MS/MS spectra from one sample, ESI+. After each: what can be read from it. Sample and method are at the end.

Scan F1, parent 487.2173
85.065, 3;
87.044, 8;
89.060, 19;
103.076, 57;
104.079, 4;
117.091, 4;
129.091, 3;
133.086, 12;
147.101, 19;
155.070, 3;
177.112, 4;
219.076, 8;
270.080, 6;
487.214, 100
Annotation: C21H36NaO11+; most likely C21H36O11 as [M+Na]+. No structure assigned. This ion alone may not settle the call. Retention time: 239 s.
Peak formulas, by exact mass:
m/z 487.214 C21H36NaO11+ (precursor)
m/z 177.112 C8H17O4+
m/z 147.101 C7H15O3+
m/z 129.091 C7H13O2+
m/z 117.091 C6H13O2+
m/z 103.076 C5H11O2+
m/z 89.060 C4H9O2+
m/z 87.044 C4H7O2+
m/z 85.065 C5H9O+

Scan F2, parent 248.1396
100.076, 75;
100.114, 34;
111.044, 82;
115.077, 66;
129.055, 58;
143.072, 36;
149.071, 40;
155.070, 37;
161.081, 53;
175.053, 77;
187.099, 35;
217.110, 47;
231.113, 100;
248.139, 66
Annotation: Best ion formula, uncertain: C13H18N3O2+. Retention time: 160 s.
Peak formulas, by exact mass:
m/z 248.139 C13H18N3O2+ (precursor)
m/z 231.113 C13H15N2O2+ loss of NH3
m/z 149.071 C8H9N2O+ loss of C5H9NO
m/z 111.044 C6H7O2+
m/z 100.114 C6H14N+
m/z 100.076 C5H10NO+

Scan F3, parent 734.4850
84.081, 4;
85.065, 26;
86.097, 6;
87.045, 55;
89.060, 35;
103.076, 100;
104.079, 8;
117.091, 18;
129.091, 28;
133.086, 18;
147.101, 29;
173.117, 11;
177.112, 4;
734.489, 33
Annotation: Best ion formula, uncertain: C34H72NO15+. This spectrum alone may not be enough to confirm it. Retention time: 225 s.
Structure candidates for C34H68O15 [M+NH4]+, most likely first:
CCCCCCCCOCCOCCOCCOCCOCCOCCOCCOCCOCCOCCOCCOCCOCC(=O)O: 0.33
something else: 0.67
Peak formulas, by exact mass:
m/z 734.489 C34H72NO15+ (precursor)
m/z 177.112 C8H17O4+
m/z 173.117 C9H17O3+
m/z 147.101 C7H15O3+
m/z 129.091 C7H13O2+
m/z 117.091 C6H13O2+
m/z 103.076 C5H11O2+
m/z 89.060 C4H9O2+
m/z 87.045 C4H7O2+
m/z 85.065 C5H9O+

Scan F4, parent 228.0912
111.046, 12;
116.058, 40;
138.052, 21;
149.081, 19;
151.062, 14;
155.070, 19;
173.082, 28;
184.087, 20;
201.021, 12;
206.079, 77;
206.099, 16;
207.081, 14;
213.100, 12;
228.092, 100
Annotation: No confident formula. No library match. Retention time: 146 s.

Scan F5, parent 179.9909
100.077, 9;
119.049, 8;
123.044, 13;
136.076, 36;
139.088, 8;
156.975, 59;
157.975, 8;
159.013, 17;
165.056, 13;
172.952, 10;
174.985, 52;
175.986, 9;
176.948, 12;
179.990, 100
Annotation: No confident formula. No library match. Retention time: 19 s.

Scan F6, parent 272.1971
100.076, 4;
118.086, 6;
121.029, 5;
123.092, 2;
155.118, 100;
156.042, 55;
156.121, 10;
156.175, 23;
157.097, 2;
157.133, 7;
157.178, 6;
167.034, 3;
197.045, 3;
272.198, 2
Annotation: Low-mass fragments fit 156.175 C10H22N+, 118.086 C5H12NO2+. No confident formula. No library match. Retention time: 20 s.

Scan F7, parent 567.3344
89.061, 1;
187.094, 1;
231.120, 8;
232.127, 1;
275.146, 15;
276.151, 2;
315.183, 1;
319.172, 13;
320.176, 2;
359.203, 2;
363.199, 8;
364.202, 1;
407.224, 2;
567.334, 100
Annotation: Best ion formula, uncertain: C25H52NaO12+. Retention time: 212 s.
Peak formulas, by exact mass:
m/z 567.334 C25H52NaO12+ (precursor)
m/z 407.224 C17H36NaO9+
m/z 363.199 C15H32NaO8+
m/z 359.203 C16H32NaO7+
m/z 319.172 C13H28NaO7+
m/z 275.146 C11H24NaO6+
m/z 231.120 C9H20NaO5+
m/z 187.094 C7H16NaO4+
m/z 89.061 C4H9O2+

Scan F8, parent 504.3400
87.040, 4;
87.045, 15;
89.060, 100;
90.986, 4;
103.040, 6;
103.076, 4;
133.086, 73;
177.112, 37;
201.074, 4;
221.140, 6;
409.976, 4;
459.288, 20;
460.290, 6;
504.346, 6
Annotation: Tentatively CCOCCOCCOCCOCCOCCOCCOCCOCCOCCOCCO (C22H46O11, [M+NH4]+). Retention time: 141 s.
Structure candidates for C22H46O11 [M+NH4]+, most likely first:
CCOCCOCCOCCOCCOCCOCCOCCOCCOCCOCCO: 0.62
OCCOCCOCCOCCOCCCCOCCOCCOCCOCCOCCO: 0.03
something else: 0.35
Peak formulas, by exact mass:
m/z 221.140 C10H21O5+
m/z 177.112 C8H17O4+
m/z 103.076 C5H11O2+
m/z 103.040 C4H7O3+
m/z 89.060 C4H9O2+
m/z 87.045 C4H7O2+

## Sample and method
Sample origin: Homo sapiens
MS platform: Q Exactive
Study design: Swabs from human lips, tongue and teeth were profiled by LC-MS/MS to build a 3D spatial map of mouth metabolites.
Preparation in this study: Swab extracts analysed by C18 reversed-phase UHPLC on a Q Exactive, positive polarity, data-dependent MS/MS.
Method: C18 RP-UHPLC, Q Exactive, positive mode
Material: mouth swab
Dataset: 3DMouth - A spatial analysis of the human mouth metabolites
Keywords: Human, Swab, Mouth, Teeth
